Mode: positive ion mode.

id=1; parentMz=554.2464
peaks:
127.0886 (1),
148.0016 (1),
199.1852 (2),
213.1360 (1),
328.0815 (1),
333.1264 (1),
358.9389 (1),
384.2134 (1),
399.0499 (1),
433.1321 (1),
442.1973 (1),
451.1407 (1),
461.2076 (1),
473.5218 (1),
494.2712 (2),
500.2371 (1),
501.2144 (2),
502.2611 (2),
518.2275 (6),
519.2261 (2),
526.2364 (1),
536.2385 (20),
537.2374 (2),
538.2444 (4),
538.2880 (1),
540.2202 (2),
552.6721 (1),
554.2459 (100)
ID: Tentative formulas, best first: C27H35F3N3O6+ 0.11. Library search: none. Observed at 239 s.

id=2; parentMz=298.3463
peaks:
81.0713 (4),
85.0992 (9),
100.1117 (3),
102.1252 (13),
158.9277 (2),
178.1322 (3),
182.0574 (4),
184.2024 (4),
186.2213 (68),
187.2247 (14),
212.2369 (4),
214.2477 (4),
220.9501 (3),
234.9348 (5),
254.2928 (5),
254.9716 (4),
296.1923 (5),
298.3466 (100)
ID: Composition C20H44N+; not identified further. A better scan would help confirm this. Confidence 0.96. Observed at 349 s.
Fragment ions: 186.2213 C12H28N+; 212.2369 C14H30N+ loss of C6H14; 298.3466 C20H44N+ (precursor)

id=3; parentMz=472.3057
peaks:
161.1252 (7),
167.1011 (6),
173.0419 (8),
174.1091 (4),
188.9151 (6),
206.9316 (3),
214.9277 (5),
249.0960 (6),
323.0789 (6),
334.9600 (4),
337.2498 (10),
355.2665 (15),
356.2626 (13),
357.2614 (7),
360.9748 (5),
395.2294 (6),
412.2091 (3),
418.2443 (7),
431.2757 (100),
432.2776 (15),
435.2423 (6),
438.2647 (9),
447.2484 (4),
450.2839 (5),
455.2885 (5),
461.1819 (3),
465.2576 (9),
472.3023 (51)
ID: C26H43NNaO5+; most likely C26H43NO5 as [M+Na]+. No structure assigned. A better scan would help confirm this. Confidence 0.72. Observed at 298 s.
Candidates for C26H43NO5 [M+Na]+, with the chance of each: glycodeoxycholic acid, CC(CCC(=O)NCC(=O)O)C1CCC2C3CCC4CC(O)CCC4(C)C3CC(O)C12C (23%); CC(CCC(=O)O)C1CCC2C3CCC4CC(OC(=O)CN)CCC4(C)C3CC(O)C12C (5%); other (72%)
Fragment ions: 173.0419 C5H10NaO5+; 472.3023 C26H43NNaO5+ (precursor)

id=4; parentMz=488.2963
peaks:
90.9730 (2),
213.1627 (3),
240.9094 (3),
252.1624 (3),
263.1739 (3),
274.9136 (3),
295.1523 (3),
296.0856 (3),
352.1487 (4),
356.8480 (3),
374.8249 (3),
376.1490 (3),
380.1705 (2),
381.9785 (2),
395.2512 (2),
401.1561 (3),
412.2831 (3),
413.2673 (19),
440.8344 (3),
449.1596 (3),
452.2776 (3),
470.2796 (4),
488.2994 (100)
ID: [M+Na]+ of C26H43NO6; a weak lead is glycocholic acid, CC(CCC(=O)NCC(=O)O)C1CCC2C3C(O)CC4CC(O)CCC4(C)C3CC(O)C12C or something close to it. Observed at 253 s.

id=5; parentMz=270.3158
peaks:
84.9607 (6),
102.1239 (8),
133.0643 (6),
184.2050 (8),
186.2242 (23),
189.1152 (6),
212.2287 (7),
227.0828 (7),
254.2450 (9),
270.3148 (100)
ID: Composition C18H40N+; not identified further. A better scan would help confirm this. Observed at 366 s.

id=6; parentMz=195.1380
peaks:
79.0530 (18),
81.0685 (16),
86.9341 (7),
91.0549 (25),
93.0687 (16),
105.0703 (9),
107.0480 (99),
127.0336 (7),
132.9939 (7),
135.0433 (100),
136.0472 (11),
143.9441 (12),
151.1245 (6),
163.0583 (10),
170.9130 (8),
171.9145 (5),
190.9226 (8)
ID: C12H19O2+; most likely C12H18O2 as [M+H]+. No structure assigned. A better scan would help confirm this. Confidence 0.82. Observed at 245 s.
Candidates for C12H18O2 [M+H]+, with the chance of each: Sedanolide, CCCCC1OC(=O)C2=CCCCC21 (38%); other (62%)
Fragment ions: 79.0530 C6H7+; 91.0549 C7H7+; 93.0687 C7H9+; 105.0703 C8H9+ loss of C4H10O2; 107.0480 C7H7O+ loss of C5H12O

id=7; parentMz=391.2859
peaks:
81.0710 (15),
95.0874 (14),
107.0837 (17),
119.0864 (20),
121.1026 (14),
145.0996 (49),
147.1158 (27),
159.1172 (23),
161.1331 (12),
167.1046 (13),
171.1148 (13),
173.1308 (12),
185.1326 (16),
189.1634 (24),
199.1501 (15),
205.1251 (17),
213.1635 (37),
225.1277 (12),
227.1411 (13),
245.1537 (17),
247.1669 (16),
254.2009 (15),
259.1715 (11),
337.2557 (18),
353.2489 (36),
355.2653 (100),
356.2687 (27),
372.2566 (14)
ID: Composition C24H39O4+; not identified further. A better scan would help confirm this. Observed at 290 s.

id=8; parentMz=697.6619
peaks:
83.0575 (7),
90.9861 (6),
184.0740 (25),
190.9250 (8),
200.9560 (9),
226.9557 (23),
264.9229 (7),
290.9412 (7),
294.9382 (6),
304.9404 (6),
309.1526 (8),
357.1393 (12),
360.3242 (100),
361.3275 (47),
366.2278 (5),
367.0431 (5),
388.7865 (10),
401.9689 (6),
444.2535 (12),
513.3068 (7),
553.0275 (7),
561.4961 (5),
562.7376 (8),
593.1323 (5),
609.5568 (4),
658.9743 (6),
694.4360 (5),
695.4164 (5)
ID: Tentative composition C44H86N2NaO2+. A better scan would help confirm this. Observed at 385 s.

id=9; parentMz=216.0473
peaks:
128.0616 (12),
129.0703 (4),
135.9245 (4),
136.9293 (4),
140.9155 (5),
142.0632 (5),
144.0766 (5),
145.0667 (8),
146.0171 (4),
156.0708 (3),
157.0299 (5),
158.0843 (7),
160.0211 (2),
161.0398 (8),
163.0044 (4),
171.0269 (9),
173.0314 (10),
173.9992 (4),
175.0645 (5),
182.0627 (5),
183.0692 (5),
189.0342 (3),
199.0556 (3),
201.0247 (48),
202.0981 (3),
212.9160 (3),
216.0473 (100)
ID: Tentative composition C12H10NOS+. Confidence 0.57. Observed at 260 s.
Candidates for C12H9NOS [M+H]+, with the chance of each: 5-(4-methoxyphenyl)thiophene-2-carbonitrile, COc1ccc(-c2ccc(C#N)s2)cc1 (10%); other (90%)
Fragment ions: 128.0616 C10H8+•; 129.0703 C10H9+ loss of C2HNOS; 160.0211 C9H6NS+ loss of C3H4O; 171.0269 C11H7S+ loss of CH3NO; 201.0247 C11H7NOS+•; 216.0473 C12H10NOS+ (precursor)

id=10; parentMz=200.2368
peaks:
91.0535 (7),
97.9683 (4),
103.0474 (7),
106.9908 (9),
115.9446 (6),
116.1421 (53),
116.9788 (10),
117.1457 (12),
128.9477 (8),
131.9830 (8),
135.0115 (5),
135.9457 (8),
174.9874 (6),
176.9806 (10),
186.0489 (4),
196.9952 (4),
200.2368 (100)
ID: Tentative composition C13H30N+. Observed at 230 s.

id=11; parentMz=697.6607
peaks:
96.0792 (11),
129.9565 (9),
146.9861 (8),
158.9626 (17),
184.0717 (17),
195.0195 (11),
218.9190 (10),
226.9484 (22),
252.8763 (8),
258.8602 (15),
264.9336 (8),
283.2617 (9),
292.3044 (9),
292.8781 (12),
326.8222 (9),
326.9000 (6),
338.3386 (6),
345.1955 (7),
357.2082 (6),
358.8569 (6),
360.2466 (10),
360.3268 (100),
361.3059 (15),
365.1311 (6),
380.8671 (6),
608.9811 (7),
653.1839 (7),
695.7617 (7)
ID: Tentative composition C44H86N2NaO2+. A better scan would help confirm this. Confidence 0.82. Observed at 385 s.
Fragment ions: 96.0792 C4H11NNa+; 283.2617 C18H35O2+; 338.3386 C22H44NO+; 360.3268 C24H42NO+; 361.3059 C22H42NaO2+

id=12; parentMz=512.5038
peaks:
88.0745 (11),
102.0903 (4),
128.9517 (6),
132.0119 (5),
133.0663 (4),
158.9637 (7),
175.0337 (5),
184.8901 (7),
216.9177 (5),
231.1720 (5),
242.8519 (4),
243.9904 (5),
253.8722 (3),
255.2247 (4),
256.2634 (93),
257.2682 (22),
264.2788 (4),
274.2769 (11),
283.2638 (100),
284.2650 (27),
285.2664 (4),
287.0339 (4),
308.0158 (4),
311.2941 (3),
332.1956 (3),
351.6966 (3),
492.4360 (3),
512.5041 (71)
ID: Composition C32H66NO3+; not identified further. A better scan would help confirm this. Confidence 0.92. Observed at 404 s.
Fragment ions: 88.0745 C4H10NO+; 102.0903 C5H12NO+; 256.2634 C16H34NO+; 283.2638 C18H35O2+; 512.5041 C32H66NO3+ (precursor)

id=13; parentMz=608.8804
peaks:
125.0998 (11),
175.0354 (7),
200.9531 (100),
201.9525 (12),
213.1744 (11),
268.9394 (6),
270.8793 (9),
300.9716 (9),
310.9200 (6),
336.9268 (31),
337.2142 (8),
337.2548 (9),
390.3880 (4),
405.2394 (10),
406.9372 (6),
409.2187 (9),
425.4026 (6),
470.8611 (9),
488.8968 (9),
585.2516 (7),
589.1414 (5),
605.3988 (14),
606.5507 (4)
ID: Reads as inorganic or metal-containing ion. A better scan would help confirm this. Confidence 0.78. Observed at 396 s.

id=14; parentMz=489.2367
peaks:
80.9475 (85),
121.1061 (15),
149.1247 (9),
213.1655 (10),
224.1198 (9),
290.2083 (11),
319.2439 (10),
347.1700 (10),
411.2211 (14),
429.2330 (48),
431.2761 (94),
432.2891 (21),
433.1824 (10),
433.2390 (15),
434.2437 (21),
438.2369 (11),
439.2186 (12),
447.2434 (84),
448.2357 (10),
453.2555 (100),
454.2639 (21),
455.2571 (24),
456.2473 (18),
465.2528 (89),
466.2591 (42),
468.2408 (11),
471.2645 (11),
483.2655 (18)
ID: Formula: undetermined. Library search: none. Observed at 297 s.

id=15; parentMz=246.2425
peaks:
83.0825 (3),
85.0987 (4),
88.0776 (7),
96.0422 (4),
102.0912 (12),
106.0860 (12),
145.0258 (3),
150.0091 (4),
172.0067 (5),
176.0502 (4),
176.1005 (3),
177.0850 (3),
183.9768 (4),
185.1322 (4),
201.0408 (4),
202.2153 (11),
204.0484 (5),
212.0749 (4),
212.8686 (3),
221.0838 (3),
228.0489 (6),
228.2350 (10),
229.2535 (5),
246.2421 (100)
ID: C14H32NO2+; most likely C14H31NO2 as [M+H]+. No structure assigned. Observed at 218 s.

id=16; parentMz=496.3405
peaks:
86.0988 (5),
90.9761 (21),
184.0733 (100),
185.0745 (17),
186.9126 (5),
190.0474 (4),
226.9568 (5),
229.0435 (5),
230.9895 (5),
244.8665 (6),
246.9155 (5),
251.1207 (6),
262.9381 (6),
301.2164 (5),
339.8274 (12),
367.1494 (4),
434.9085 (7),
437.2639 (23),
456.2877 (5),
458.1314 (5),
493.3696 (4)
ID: Tentative composition C24H51NO7P+. Confidence 0.81. Observed at 366 s.
Fragment ions: 184.0733 C5H15NO4P+; 190.0474 C3H13NO6P+; 437.2639 C21H42O7P+ loss of C3H9N

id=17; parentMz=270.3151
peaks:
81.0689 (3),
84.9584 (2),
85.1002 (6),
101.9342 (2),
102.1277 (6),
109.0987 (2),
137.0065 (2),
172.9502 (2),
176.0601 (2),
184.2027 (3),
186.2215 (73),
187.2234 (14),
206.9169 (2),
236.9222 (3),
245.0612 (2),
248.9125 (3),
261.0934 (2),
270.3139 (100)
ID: Composition C18H40N+; not identified further. Likely class: Organonitrogen compounds. A better scan would help confirm this. Confidence 0.91. Observed at 313 s.
Fragment ions: 85.1002 C6H13+; 102.1277 C6H16N+; 186.2215 C12H28N+ loss of C6H12; 270.3139 C18H40N+ (precursor)

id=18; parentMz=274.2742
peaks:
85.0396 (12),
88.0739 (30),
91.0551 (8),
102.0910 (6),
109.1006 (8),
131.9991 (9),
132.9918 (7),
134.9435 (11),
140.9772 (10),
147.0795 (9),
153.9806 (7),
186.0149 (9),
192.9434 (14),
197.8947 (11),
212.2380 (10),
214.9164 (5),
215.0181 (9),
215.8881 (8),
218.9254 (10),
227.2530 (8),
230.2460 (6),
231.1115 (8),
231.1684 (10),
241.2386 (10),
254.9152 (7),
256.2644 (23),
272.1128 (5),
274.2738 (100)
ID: Composition C16H36NO2+; not identified further. Observed at 262 s.

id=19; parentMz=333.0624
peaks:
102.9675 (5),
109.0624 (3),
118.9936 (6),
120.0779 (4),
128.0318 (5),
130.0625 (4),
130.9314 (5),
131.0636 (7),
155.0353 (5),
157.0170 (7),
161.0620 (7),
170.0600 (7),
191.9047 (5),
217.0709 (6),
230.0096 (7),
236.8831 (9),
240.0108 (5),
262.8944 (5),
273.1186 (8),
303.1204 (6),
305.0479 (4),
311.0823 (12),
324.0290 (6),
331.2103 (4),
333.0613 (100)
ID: Tentative composition C12H14N4NaO4S+. Another ion of the same compound would help confirm this. Observed at 203 s.

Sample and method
Sample origin: Cutibacterium acnes
Acquired on: maXis
Study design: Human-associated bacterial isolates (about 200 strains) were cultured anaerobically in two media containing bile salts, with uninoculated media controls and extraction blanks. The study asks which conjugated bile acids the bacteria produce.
Strain: Propionibacterium acnes HL025PA1
Time: 72 h anaerobic incubation
Method: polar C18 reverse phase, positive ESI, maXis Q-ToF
Medium: fecal culture medium with bile salts
Material: bacterial culture
Extract: methanol
Study: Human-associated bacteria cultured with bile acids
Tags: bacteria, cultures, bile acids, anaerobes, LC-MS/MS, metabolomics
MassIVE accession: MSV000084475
